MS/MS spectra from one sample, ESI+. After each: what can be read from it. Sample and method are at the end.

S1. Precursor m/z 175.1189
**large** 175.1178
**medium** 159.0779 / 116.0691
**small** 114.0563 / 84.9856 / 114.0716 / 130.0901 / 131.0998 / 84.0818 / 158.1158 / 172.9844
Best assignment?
Best ion formula, uncertain: C6H15N4O2+. The call may need more than this one scan. RT 16 s.

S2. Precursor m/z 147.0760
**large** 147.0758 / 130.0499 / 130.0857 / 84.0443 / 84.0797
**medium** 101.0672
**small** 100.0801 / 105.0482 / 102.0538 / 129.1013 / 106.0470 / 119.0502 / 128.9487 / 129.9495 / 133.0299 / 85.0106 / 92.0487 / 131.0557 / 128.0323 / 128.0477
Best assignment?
[M+H]+ of C5H10N2O3, probably Glutamine, NC(=O)CCC(N)C(=O)O. This scan alone may not settle the call. RT 21 s.
Annotated peaks: 147.0758 precursor; 130.0499 C5H8NO3+; 84.0443 C4H6NO+
Ranked candidates for C5H10N2O3 [M+H]+: Glutamine, NC(=O)CCC(N)C(=O)O, p=0.75; not listed, p=0.25

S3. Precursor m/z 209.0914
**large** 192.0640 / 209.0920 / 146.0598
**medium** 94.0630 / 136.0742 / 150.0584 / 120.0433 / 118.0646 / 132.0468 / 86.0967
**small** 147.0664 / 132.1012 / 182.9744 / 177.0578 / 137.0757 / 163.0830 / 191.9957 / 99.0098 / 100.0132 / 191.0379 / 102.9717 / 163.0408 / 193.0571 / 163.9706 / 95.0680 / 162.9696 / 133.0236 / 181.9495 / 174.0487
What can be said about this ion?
Ion formula C10H13N2O3+; adduct and structure open. This scan alone may not settle the call. RT 22 s.

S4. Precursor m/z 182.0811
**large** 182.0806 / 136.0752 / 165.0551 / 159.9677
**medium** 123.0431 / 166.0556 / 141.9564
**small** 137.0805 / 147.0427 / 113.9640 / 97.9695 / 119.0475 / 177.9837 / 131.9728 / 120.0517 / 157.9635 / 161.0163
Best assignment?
Mass differences fit NH3 to 165.0551, CH2O2 to 136.0752. No formula scored well. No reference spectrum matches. RT 29 s.

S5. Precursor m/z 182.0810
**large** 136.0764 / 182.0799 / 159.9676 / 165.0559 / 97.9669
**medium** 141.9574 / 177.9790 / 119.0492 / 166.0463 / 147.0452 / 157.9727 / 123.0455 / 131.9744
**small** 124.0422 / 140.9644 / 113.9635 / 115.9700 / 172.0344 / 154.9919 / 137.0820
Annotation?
C9H11NO3, seen as [M+H]+; assigned to Tyrosine, NC(Cc1ccc(O)cc1)C(=O)O. RT 30 s.

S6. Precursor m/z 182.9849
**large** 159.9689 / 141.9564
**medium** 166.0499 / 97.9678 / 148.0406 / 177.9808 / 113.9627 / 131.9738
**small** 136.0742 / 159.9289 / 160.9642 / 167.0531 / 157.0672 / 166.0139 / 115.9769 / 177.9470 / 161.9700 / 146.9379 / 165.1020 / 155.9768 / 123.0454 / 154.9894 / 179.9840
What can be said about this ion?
Reads as inorganic or metal-containing ion. RT 32 s.

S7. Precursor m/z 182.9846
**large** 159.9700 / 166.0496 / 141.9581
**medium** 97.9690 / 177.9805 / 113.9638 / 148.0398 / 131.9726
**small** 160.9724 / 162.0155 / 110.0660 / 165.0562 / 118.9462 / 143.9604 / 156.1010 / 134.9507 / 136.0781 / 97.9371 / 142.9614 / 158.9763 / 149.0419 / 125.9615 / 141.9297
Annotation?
Reads as inorganic or metal-containing ion. RT 33 s.

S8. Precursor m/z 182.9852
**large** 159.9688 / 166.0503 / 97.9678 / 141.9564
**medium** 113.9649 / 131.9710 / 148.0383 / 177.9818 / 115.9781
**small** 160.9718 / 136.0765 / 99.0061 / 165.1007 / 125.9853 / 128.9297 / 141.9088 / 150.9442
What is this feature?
Reads as inorganic or metal-containing ion. RT 34 s.

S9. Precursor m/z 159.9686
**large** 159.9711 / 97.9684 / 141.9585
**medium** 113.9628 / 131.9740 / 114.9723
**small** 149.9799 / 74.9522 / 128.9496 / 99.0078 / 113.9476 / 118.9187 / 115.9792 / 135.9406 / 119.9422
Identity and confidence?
Reads as inorganic or metal-containing ion. RT 53 s.

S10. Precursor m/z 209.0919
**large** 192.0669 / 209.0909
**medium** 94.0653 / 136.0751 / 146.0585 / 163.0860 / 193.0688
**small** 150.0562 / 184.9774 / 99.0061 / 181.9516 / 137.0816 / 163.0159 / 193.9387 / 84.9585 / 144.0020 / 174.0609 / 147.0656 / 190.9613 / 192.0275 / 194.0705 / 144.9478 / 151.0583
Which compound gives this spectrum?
Likely formula C10H12N2O3 ([M+H]+, ion C10H13N2O3+). This scan alone may not settle the call. RT 54 s.
Annotated peaks: 209.0909 precursor; 192.0669 C10H10NO3+; 163.0860 C9H11N2O+; 150.0562 C8H8NO2+; 136.0751 C8H10NO+; 94.0653 C6H8N+
Ranked candidates for C10H12N2O3 [M+H]+: Kynurenine, Nc1ccccc1C(=O)CC(N)C(=O)O, p=0.32; not listed, p=0.68

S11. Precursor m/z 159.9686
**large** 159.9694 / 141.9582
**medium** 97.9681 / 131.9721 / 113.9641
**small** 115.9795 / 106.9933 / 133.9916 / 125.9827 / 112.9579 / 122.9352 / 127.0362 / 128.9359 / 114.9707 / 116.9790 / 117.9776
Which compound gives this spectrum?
Reads as inorganic or metal-containing ion. RT 55 s.

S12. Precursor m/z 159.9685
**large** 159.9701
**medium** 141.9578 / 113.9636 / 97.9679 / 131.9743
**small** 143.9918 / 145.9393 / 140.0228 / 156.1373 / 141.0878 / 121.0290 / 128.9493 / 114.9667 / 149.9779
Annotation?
Reads as inorganic or metal-containing ion. RT 58 s.

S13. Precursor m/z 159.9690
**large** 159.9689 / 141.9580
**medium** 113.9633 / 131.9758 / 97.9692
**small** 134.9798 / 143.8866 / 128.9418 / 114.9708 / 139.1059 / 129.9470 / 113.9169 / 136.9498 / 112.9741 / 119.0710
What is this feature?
Reads as inorganic or metal-containing ion. RT 59 s.

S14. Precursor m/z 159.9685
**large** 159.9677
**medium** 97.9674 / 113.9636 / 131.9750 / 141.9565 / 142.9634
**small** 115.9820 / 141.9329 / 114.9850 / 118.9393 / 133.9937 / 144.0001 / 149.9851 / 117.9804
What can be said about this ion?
Reads as inorganic or metal-containing ion. RT 60 s.

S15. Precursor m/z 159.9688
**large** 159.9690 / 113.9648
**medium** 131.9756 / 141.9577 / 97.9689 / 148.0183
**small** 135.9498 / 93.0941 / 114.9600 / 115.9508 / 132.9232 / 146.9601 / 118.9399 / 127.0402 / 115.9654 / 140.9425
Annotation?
Reads as inorganic or metal-containing ion. RT 60 s.

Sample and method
Species: Mus musculus
Acquired on: Bruker impact HD (Q-TOF)
Time: embryonic day 17.5
Data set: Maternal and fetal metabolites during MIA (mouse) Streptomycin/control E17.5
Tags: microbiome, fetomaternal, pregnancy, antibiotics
